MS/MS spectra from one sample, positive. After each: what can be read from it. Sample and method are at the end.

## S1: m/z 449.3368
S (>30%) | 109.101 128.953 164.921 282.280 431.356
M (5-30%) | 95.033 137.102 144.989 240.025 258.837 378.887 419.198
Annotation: Best ion formula, uncertain: C26H45N2O4+. This scan alone may not settle the call. RT = 12.7 min

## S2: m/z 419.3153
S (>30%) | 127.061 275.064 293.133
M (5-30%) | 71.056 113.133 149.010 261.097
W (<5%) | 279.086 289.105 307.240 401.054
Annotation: Best ion formula, uncertain: C26H43O4+. This scan alone may not settle the call. Much of the strong signal is not assigned to this ion. RT = 12.9 min

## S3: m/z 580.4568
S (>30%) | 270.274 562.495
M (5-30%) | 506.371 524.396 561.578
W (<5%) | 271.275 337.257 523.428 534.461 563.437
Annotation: Best ion formula, uncertain: C34H62NO6+. This scan alone may not settle the call. Much of the strong signal is not assigned to this ion. RT = 11.6 min

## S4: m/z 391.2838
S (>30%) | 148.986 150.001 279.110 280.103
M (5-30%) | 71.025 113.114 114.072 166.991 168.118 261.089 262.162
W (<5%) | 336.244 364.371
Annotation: Composition C24H39O4+; not identified further. This scan alone may not settle the call. Much of the strong signal is not assigned to this ion. RT = 12.1 min

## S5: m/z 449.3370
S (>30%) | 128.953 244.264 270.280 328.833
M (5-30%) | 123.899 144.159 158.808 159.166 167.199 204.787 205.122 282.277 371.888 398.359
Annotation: Best ion formula, uncertain: C26H45N2O4+. This scan alone may not settle the call. RT = 12.5 min

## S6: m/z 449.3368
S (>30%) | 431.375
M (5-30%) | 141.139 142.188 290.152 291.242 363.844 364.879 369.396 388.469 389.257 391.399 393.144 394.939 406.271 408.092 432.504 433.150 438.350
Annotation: Best ion formula, uncertain: C26H45N2O4+. This scan alone may not settle the call. Much of the strong signal is not assigned to this ion. RT = 11.9 min

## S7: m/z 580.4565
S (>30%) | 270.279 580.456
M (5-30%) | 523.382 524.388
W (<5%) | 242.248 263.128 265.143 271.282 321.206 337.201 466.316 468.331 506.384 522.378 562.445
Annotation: Best ion formula, uncertain: C34H62NO6+. This scan alone may not settle the call. RT = 11.8 min.
Peak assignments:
m/z 242.248 C15H32NO+
m/z 270.279 C17H36NO+
m/z 337.201 C19H29O5+
m/z 468.331 C26H46NO6+
m/z 506.384 C30H52NO5+ loss of C4H10O
m/z 562.445 C34H60NO5+ loss of H2O
m/z 580.456 C34H62NO6+ (precursor)

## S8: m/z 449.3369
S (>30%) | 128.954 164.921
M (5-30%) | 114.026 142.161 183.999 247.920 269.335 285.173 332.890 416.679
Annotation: Best ion formula, uncertain: C26H45N2O4+. This scan alone may not settle the call. RT = 12.9 min

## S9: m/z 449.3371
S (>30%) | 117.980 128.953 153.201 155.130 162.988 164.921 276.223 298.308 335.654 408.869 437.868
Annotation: Best ion formula, uncertain: C26H45N2O4+. This scan alone may not settle the call. RT = 13.5 min

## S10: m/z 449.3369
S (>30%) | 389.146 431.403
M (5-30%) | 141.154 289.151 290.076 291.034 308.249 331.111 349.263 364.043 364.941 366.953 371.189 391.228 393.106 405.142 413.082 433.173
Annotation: Best ion formula, uncertain: C26H45N2O4+. This scan alone may not settle the call. Much of the strong signal is not assigned to this ion. RT = 13.2 min

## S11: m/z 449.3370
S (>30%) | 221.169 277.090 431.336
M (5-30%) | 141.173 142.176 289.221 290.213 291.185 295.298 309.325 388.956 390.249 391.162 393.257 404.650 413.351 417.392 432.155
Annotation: Best ion formula, uncertain: C26H45N2O4+. This scan alone may not settle the call. Much of the strong signal is not assigned to this ion. RT = 12.3 min

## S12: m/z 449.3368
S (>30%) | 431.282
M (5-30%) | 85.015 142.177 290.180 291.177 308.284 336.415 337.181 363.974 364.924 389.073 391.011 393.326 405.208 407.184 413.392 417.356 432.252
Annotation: Best ion formula, uncertain: C26H45N2O4+. This scan alone may not settle the call. Much of the strong signal is not assigned to this ion. RT = 12.2 min

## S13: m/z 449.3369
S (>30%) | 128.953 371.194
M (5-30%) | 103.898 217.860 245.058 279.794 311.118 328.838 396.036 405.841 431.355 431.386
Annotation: Best ion formula, uncertain: C26H45N2O4+. This scan alone may not settle the call. RT = 13.2 min

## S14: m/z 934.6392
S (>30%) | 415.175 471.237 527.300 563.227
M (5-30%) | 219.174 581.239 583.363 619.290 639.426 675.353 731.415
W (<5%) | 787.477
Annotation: [M+NH4]+ of C56H84O10; best candidate, uncertain: CC(C)(C)c1cc(CCC(=O)OCC(CO)(COC(=O)CCc2cc(C(C)(C)C)c(O)c(C(C)(C)C)c2)COC(=O)CCc2cc(C(C)(C)C)c(O)c(C(C)(C)C)c2)cc(C(C)(C)C)c1O. RT = 13.0 min.
Possible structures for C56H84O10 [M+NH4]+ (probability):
CC(C)(C)c1cc(CCC(=O)OCC(CO)(COC(=O)CCc2cc(C(C)(C)C)c(O)c(C(C)(C)C)c2)COC(=O)CCc2cc(C(C)(C)C)c(O)c(C(C)(C)C)c2)cc(C(C)(C)C)c1O: 0.70
none of these: 0.30
Peak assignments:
m/z 219.174 C15H23O+
m/z 415.175 C23H27O7+
m/z 471.237 C27H35O7+
m/z 527.300 C31H43O7+
m/z 581.239 C32H37O10+
m/z 583.363 C35H51O7+
m/z 639.426 C39H59O7+

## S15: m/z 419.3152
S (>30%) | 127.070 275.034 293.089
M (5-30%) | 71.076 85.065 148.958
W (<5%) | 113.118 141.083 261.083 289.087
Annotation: Best ion formula, uncertain: C26H43O4+. This scan alone may not settle the call. Much of the strong signal is not assigned to this ion. RT = 13.3 min

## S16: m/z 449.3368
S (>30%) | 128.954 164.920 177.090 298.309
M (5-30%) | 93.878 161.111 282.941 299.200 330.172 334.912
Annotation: Best ion formula, uncertain: C26H45N2O4+. This scan alone may not settle the call. RT = 13.4 min

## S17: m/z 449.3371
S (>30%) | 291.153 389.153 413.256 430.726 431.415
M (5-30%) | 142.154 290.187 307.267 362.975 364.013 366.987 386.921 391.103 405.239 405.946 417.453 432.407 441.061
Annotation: Best ion formula, uncertain: C26H45N2O4+. This scan alone may not settle the call. Much of the strong signal is not assigned to this ion. RT = 13.6 min

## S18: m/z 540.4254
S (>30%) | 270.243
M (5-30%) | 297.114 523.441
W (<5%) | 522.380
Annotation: Tentative formulas, best first: C31H58NO6+ (score 0.47, explains 59%). RT = 13.3 min

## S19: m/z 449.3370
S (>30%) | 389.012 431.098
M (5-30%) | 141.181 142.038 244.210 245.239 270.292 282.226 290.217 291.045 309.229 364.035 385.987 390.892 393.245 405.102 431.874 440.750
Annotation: Best ion formula, uncertain: C26H45N2O4+. This scan alone may not settle the call. Much of the strong signal is not assigned to this ion. RT = 12.5 min

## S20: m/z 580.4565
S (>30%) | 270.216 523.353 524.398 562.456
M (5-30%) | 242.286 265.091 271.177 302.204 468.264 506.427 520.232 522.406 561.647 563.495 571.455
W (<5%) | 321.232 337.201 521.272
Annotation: Best ion formula, uncertain: C34H62NO6+. This scan alone may not settle the call. Much of the strong signal is not assigned to this ion. RT = 11.8 min

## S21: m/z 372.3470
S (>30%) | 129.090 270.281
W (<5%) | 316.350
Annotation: Best ion formula, uncertain: C22H46NO3+. This scan alone may not settle the call. RT = 11.9 min

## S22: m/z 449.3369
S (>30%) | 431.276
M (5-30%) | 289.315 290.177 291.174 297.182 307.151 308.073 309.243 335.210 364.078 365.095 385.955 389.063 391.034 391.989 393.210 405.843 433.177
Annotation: Best ion formula, uncertain: C26H45N2O4+. This scan alone may not settle the call. Much of the strong signal is not assigned to this ion. RT = 12.9 min

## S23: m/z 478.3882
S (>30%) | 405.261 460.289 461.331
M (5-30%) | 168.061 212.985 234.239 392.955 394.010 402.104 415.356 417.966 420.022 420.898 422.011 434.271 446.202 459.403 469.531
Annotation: Best ion formula, uncertain: C29H52NO4+. Much of the strong signal is not assigned to this ion. RT = 11.6 min

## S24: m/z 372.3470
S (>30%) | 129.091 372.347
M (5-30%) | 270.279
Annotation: Best ion formula, uncertain: C22H46NO3+. This scan alone may not settle the call. RT = 11.9 min.
Peak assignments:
m/z 129.091 C7H13O2+
m/z 270.279 C17H36NO+
m/z 372.347 C22H46NO3+ (precursor)

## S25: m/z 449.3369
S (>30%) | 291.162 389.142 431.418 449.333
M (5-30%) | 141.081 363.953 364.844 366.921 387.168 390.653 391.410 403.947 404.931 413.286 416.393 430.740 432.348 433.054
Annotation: Best ion formula, uncertain: C26H45N2O4+. This scan alone may not settle the call. Much of the strong signal is not assigned to this ion. RT = 11.7 min

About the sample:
Species: Homo sapiens
Method: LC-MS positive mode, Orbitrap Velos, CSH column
Material: plasma
Extract: modified Folch chloroform/methanol
Study: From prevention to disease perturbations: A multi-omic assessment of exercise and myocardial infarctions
